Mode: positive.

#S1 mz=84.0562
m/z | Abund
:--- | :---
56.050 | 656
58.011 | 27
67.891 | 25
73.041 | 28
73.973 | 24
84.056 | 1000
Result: Ion C3H6N3+, likely [M+H]+ of C3H5N3; structure open. Observed at 488 s.

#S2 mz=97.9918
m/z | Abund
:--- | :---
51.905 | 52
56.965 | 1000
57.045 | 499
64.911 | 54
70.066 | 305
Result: Unknown. Observed at 489 s.

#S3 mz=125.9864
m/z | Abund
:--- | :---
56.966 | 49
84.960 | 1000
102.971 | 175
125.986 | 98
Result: Reads as calcium adduct ion (CaC3H4NO2+). Confidence 0.65. Observed at 490 s.

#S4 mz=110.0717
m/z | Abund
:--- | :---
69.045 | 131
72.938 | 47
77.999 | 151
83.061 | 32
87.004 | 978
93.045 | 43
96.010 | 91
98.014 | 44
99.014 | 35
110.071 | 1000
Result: Ion C5H8N3+, likely [M+H]+ of C5H7N3; structure open. Observed at 493 s.

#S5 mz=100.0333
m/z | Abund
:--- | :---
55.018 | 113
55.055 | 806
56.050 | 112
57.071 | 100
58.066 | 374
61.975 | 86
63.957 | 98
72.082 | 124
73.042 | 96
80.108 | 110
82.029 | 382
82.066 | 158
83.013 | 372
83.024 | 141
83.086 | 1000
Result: Fragments with one fitting formula: 55.055 C4H7+. Observed at 493 s.

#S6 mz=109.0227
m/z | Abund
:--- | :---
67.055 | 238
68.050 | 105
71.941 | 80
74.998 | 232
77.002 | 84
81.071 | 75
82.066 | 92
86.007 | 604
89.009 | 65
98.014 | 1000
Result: No annotation. Observed at 494 s.

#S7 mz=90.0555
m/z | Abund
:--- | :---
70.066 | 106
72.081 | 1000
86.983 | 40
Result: Composition C3H8NO2+; not identified further. A better scan would help confirm this. Much of the strong signal is not assigned to this ion. Observed at 495 s.

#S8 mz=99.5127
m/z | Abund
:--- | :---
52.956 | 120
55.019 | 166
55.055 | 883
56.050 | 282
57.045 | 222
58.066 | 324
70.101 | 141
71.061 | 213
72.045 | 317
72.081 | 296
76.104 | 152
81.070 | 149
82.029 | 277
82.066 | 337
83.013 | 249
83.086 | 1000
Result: No annotation. Observed at 496 s.

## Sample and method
Instrument: Q Exactive Plus
Method: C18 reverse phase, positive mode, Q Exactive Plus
Run type: pooled QC
Dataset: Universtiy of Oklahoma USA soils 2019
Accession: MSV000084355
